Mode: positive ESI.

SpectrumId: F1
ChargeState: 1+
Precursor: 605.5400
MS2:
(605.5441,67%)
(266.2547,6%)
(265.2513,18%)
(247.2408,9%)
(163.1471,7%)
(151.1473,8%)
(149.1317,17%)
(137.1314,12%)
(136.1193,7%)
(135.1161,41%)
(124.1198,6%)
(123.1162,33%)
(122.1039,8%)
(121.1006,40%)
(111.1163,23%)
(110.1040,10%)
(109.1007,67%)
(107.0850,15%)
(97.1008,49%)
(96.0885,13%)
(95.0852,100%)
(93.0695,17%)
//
Low-mass fragments fit 163.1471 C12H19+, 151.1473 C11H19+, 149.1317 C11H17+, 137.1314 C10H17+, 135.1161 C10H15+, 123.1162 C9H15+, 121.1006 C9H13+, 111.1163 C8H15+, 109.1007 C8H13+, 107.0850 C8H11+, 97.1008 C7H13+, 95.0852 C7H11+, 93.0695 C7H9+. Retention 27.1 min.

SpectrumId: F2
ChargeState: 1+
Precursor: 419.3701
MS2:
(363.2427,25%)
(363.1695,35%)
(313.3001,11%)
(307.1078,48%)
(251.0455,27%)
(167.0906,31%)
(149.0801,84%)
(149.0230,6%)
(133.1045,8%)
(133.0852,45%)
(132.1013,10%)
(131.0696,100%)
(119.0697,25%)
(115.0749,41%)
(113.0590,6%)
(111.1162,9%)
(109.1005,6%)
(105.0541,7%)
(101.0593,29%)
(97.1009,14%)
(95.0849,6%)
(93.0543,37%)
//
Ion C24H51O5+, likely [M+H]+ of C24H50O5; structure open. This scan alone may not settle the call. Confidence 0.83. Retention 27.1 min.
Assigned peaks: 167.0906 C6H15O5+; 149.0801 C6H13O4+; 131.0696 C6H11O3+; 119.0697 C5H11O3+; 115.0749 C6H11O2+; 113.0590 C6H9O2+; 111.1162 C8H15+; 109.1005 C8H13+; 105.0541 C4H9O3+; 101.0593 C5H9O2+; 97.1009 C7H13+; 95.0849 C7H11+; 93.0543 C3H9O3+
Ranked candidates for C24H50O5 [M+H]+: CC(C)CCCCCCCCCCCCCCCOCC(O)COCC(O)CO, p=0.14; CCCCCCC(C)CCCCCCCCCCOCC(O)COCC(O)CO, p=0.08; 3-(2-hydroxy-3-octadecoxypropoxy)propane-1,2-diol, CCCCCCCCCCCCCCCCCCOCC(O)COCC(O)CO, p=0.07; something else, p=0.71

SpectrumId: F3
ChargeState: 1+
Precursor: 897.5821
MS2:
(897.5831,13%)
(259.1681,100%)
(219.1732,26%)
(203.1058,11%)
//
Ion formula probably C49H86O12P+. Another ion of the same compound would help confirm this. Confidence 0.61. Retention 27.2 min.
Assigned peaks: 897.5831 C49H86O12P+ (precursor); 259.1681 C17H23O2+; 219.1732 C15H23O+; 203.1058 C13H15O2+

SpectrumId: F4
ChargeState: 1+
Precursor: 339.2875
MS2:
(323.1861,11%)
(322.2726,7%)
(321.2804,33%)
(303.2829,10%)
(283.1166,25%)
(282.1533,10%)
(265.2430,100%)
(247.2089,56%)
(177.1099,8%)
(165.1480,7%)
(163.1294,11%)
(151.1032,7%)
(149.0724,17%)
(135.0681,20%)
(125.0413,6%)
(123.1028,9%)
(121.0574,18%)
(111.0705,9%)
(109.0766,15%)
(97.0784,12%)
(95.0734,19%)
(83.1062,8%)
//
Ion formula C21H39O3+; adduct and structure open. This scan alone may not settle the call. Some main peaks are unassigned, so the spectrum may be mixed. Retention 27.3 min.

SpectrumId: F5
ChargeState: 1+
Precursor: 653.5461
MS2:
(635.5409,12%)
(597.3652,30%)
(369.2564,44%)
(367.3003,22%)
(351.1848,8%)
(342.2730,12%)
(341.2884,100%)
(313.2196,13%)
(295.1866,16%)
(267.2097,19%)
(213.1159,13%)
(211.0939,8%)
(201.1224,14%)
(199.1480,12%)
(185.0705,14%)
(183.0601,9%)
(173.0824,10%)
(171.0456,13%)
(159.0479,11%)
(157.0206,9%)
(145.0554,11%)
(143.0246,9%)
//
Ion formula C43H73O4+; adduct and structure open. This scan alone may not settle the call. Some main peaks are unassigned, so the spectrum may be mixed. Retention 27.4 min.

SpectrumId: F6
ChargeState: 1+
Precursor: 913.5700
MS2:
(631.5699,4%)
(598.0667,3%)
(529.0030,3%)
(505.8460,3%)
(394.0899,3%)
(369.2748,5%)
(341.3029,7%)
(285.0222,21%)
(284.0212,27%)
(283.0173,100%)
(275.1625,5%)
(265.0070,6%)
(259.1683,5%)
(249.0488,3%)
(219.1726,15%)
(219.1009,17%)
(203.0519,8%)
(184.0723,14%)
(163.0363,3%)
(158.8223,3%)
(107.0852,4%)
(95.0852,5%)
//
Ion formula probably C47H87NaO13P+. Confidence 0.69. Retention 27.5 min.
Assigned peaks: 341.3029 C21H41O3+; 283.0173 C6H13NaO9P+; 275.1625 C17H23O3+; 265.0070 C6H11NaO8P+; 259.1683 C17H23O2+; 219.1726 C15H23O+; 219.1009 C13H15O3+; 203.0519 C6H12NaO6+; 184.0723 C9H12O4+•; 107.0852 C8H11+; 95.0852 C7H11+

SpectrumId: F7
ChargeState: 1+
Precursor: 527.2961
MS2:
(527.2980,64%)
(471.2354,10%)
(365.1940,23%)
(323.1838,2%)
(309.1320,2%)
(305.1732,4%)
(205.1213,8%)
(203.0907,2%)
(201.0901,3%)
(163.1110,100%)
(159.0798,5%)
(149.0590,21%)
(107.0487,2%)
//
Ion C31H43O7+, likely [M+H]+ of C31H42O7; structure open. Confidence 0.86. Retention 27.5 min.
Assigned peaks: 527.2980 C31H43O7+ (precursor); 471.2354 C27H35O7+ (C4H8 lost); 365.1940 C20H29O6+; 205.1213 C13H17O2+; 163.1110 C11H15O+; 159.0798 C11H11O+; 149.0590 C9H9O2+
Ranked candidates: CC(C)(C)c1cc(CCC(=O)OCC2(COC(=O)CCc3ccc(O)c(C(C)(C)C)c3)COC2)ccc1O as [M+H]+ (in silico), p=0.17; CC(C)(C)c1cc(CCC(=O)OCC(CO)(CO)COC(=O)CCc2ccc(O)c(C(C)(C)C)c2)ccc1O as [M+H-H2O]+, p=0.10; something else, p=0.73

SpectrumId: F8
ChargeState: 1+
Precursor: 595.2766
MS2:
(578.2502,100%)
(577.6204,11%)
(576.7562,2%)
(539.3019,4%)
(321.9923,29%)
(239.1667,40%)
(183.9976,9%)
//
Mass differences fit NH3 to 578.2502. Ranked ion formulas (unconfirmed): C28H43N4O8S+ (69% of fragment height). Retention 27.6 min.

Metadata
Source: Homo sapiens
MS platform: LTQ Orbitrap Velos
Study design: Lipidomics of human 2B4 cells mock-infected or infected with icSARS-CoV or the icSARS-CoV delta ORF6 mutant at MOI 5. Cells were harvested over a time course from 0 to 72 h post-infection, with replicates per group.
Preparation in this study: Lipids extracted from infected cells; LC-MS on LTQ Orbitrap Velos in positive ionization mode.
Dose: MOI 5
Time: 72 h post-infection
Material: cells
Treatment: mock infection
Method: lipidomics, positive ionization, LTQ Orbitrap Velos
Strain: 2B4
Data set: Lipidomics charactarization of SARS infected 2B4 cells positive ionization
Tags: proteomics
